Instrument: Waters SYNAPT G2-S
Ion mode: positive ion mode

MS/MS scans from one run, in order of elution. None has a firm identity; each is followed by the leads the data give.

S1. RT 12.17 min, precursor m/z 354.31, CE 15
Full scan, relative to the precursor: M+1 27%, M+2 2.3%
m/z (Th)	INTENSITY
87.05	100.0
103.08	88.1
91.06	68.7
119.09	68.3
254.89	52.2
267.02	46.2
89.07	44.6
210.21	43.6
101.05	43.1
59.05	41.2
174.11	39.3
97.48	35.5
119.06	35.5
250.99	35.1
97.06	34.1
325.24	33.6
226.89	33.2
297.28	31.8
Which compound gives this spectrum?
Tentative composition C23H41NNa+. Another ion of the same compound would help confirm this.

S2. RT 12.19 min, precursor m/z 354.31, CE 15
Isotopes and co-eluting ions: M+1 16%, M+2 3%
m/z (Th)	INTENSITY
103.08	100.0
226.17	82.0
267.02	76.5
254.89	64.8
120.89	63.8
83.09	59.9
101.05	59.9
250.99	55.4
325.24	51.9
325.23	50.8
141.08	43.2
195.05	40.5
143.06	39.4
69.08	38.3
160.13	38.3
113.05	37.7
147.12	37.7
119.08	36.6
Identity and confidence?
The ion is C23H41NNa+. Another ion of the same compound would help confirm this.

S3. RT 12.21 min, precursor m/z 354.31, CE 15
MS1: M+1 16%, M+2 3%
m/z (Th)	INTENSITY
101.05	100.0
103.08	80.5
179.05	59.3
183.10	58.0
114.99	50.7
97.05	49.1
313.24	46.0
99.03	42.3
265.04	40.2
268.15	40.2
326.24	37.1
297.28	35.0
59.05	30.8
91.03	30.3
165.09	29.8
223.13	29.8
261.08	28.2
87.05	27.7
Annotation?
The ion is C23H41NNa+. Another ion of the same compound would help confirm this.

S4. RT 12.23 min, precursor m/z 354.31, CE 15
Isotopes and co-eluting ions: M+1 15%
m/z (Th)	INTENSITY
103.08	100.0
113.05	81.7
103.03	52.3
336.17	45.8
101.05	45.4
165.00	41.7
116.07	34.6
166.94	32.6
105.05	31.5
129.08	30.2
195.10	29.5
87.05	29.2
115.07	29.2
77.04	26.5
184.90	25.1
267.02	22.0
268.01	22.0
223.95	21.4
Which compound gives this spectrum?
The ion is C23H41NNa+. Another ion of the same compound would help confirm this.

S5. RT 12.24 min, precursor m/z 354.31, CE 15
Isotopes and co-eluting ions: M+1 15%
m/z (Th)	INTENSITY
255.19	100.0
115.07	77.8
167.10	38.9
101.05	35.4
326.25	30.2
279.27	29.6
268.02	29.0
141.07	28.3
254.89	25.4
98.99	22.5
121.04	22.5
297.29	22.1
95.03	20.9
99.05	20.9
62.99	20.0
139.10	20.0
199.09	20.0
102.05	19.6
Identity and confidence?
The ion is C23H41NNa+. Another ion of the same compound would help confirm this.

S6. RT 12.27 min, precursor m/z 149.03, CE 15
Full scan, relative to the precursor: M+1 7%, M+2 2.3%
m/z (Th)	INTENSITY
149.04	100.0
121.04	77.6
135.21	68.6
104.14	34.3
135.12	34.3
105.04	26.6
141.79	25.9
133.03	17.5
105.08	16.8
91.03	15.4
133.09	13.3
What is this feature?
Tentative composition C7H5N2O2+. This spectrum alone may not be enough to confirm it.

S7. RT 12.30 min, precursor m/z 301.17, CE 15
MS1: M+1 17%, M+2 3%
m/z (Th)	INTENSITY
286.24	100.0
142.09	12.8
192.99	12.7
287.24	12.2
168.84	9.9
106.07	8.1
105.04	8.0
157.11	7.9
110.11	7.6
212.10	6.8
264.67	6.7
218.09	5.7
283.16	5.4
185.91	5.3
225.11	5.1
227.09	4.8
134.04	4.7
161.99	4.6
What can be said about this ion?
Tentative composition C15H25O6+. This spectrum alone may not be enough to confirm it.

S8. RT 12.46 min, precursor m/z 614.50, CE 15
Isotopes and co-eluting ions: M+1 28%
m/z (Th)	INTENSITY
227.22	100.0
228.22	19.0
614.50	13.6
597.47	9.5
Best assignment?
Tentative composition C35H68NO7+. This spectrum alone may not be enough to confirm it.

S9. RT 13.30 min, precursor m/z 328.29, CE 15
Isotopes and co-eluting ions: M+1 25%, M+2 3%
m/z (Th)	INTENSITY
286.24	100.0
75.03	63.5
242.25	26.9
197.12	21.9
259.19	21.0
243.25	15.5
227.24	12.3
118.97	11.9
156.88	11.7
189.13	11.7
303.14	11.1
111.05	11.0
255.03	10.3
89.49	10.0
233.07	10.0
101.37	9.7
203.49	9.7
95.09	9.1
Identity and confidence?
Tentative composition C18H38N3O2+. This spectrum alone may not be enough to confirm it.

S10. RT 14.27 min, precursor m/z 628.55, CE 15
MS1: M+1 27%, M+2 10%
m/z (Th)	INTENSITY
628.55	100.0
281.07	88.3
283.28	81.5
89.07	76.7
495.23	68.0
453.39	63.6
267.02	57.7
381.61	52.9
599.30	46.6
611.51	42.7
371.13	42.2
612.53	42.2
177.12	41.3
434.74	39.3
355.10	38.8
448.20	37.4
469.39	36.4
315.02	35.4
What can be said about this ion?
Tentative composition C37H74NO6+. This spectrum alone may not be enough to confirm it.
